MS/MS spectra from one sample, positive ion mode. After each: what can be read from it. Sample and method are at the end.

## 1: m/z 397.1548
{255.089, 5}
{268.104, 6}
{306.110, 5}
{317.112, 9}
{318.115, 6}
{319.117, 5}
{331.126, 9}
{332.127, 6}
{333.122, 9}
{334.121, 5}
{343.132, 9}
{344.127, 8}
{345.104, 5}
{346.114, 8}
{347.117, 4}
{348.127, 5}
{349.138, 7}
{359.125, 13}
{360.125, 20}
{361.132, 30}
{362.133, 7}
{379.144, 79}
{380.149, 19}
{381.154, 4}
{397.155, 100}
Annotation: Mass differences fit H2O to 379.144, 2 H2O to 361.132. Candidate ion formulas, none certain: C22H22FN2O4+ (87% of fragment height); C22H25N2O3S+ (90% of fragment height). Retention time: 9.8 min.

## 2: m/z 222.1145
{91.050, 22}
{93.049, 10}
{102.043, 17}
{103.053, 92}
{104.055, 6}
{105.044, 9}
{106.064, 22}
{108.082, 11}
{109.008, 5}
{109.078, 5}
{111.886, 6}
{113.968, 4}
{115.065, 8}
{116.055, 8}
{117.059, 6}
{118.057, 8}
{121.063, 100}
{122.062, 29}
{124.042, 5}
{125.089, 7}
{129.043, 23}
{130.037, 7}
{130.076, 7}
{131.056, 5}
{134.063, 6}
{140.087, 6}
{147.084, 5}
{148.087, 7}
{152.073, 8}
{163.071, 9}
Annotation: Candidate ion formulas, none certain: C12H16NO3+ (43% of fragment height). Retention time: 10.0 min.

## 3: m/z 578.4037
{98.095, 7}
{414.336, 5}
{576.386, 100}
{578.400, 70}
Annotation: Small ions: 98.095 C6H12N+. Candidate ion formulas, none certain: C33H56NO7+ (63% of fragment height). Retention time: 9.8 min.

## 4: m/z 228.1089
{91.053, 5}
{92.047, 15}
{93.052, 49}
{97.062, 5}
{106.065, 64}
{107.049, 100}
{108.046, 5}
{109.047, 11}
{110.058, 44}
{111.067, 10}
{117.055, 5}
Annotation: Small ions: 106.065 C7H8N+. Retention time: 10.0 min.

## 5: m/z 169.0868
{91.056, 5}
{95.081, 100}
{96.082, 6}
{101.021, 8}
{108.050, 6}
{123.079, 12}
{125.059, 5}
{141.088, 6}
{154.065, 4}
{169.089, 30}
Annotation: Ion C9H13O3+, likely [M+H]+ of C9H12O3; structure open. Much of the strong signal is not assigned to this ion. Retention time: 10.0 min.

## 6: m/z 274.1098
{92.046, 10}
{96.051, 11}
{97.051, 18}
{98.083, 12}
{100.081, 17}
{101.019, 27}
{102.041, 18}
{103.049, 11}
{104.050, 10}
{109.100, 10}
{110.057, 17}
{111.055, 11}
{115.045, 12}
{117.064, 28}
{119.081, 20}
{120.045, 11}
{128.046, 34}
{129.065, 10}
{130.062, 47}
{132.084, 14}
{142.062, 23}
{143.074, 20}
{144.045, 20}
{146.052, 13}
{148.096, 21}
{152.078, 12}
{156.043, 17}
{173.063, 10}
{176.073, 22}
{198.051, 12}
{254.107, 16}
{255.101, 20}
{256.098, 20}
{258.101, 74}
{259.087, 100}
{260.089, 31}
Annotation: Mass differences fit H2O to 256.098. Retention time: 9.8 min.

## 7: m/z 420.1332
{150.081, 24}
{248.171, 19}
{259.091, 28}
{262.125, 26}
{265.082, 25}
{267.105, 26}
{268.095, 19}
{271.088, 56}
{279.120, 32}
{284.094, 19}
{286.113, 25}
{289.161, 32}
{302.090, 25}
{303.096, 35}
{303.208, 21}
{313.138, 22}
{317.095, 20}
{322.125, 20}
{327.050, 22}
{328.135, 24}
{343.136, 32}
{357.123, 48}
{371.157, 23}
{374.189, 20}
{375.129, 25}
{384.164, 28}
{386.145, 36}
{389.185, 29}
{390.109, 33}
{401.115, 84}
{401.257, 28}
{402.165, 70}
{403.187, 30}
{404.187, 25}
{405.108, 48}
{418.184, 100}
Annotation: Ion C16H23N5NaO5S+, likely [M+Na]+ of C16H23N5O5S; structure open. Another ion of the same compound would help confirm this. Estimated probability 0.77. Retention time: 10.0 min.
Annotated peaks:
  386.145 C16H21N5NaO5+ loss of H2S
  357.123 C14H21N4O5S+ loss of C2H2NNa
  343.136 C15H20N4NaO4+ loss of CH3NOS
  289.161 C13H22N4NaO2+ loss of C3HNO3S

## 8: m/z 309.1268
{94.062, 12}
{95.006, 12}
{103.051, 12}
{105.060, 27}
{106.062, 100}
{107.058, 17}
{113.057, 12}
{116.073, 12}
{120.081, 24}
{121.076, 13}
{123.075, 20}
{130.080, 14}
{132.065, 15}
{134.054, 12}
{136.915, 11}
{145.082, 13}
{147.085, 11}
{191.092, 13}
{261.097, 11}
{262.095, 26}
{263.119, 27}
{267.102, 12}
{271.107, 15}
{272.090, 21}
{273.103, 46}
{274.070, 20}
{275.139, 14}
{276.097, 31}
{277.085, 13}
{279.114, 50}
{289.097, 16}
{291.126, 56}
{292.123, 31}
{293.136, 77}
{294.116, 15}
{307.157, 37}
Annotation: Mass differences fit CH2O to 279.114, H2S to 275.139, 2 H2O to 273.103, CH2O2 to 263.119. Retention time: 9.7 min.

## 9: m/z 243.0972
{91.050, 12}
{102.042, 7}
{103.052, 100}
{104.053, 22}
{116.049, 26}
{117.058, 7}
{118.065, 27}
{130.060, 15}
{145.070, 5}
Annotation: Small ions: 118.065 C8H8N+, 116.049 C8H6N+. Retention time: 9.8 min.

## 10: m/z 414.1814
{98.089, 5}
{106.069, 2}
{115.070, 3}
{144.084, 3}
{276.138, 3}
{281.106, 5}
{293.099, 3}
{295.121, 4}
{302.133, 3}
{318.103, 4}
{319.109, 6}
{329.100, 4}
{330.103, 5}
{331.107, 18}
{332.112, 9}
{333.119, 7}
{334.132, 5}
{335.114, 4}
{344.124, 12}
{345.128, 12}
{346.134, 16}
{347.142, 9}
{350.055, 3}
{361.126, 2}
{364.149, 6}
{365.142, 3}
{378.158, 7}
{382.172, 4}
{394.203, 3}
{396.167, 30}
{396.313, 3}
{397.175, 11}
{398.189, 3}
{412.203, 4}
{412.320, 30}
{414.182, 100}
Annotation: Mass differences fit H2O to 396.167, 2 H2O to 378.158. Retention time: 9.9 min.

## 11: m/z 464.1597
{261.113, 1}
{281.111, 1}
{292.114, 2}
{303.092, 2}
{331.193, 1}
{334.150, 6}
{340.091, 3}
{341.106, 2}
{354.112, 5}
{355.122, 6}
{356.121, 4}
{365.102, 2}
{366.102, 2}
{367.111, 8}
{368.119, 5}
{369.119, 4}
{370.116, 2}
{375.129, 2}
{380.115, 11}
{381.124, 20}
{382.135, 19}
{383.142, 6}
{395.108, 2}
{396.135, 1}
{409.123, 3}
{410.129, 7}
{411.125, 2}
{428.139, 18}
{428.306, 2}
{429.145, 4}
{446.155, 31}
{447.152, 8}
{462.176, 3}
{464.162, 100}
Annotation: Mass differences fit 2 H2O to 428.139, 3 H2O to 410.129. Retention time: 9.8 min.

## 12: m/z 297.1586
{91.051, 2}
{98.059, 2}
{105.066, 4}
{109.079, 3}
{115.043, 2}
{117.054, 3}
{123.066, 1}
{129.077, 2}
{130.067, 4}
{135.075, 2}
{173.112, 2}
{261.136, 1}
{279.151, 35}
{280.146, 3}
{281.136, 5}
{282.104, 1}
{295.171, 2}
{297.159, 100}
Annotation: Best ion formula, uncertain: C18H21N2O2+. Estimated probability 0.63. Retention time: 9.6 min.
Annotated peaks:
  297.159 C18H21N2O2+ (precursor)
  279.151 C18H19N2O+ loss of H2O
  261.136 C18H17N2+ loss of 2 H2O
  105.066 C3H9N2O2+ loss of C15H12
  98.059 C5H8NO+ loss of C13H13NO
  91.051 C2H7N2O2+

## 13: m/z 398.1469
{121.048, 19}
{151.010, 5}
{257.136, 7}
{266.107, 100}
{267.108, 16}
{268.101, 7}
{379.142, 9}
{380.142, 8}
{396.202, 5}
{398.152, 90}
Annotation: Ion C16H24N5O5S+, likely [M+H]+ of C16H23N5O5S; structure open. A better scan would help confirm this. Estimated probability 0.73. Retention time: 9.9 min.
Annotated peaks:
  398.152 C16H24N5O5S+ (precursor)
  266.107 C11H16N5OS+ loss of C5H8O4
  121.048 C4H9O4+
Structure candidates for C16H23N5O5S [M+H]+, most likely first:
  2-Methylthioribosyl-trans-zeatin, CSc1nc(NCC=C(C)CO)c2ncn(C3OC(CO)C(O)C3O)c2n1, p=0.11
  CSc1nc(NC(O)C=C(C)C)c2ncn(C3OC(CO)C(O)C3O)c2n1, p=0.08
  other, p=0.81

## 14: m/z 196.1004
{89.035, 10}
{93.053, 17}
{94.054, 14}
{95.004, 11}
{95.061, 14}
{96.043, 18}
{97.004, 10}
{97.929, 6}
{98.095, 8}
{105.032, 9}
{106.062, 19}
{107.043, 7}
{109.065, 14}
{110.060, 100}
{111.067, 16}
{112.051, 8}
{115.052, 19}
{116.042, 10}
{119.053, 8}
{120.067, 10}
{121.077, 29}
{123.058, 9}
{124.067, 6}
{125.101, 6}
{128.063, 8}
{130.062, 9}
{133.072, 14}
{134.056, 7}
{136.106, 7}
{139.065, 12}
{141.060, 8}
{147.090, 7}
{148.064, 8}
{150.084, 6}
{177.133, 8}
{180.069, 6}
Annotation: Small ions: 93.053 C3H9O3+. Retention time: 9.9 min.

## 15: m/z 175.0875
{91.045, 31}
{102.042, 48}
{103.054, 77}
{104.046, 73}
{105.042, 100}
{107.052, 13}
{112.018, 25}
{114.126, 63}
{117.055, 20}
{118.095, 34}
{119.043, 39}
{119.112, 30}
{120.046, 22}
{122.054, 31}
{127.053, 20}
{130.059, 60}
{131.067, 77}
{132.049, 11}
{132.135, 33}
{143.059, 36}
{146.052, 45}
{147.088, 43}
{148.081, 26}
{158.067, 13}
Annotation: Small ions: 103.054 C8H7+. Retention time: 9.7 min.

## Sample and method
Sample origin: Bacillus tequilensis
Instrument: micrOTOF-Q II
Preparation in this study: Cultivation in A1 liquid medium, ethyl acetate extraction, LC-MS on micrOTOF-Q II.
Sample metadata: method: micrOTOF-Q II; strain: BRB-191; extract: ethyl acetate; medium: A1 liquid medium; material: bacterial culture extract
Data set: Marine Bacteria from Sao / Brazil
Tags: Marine, Bacteria
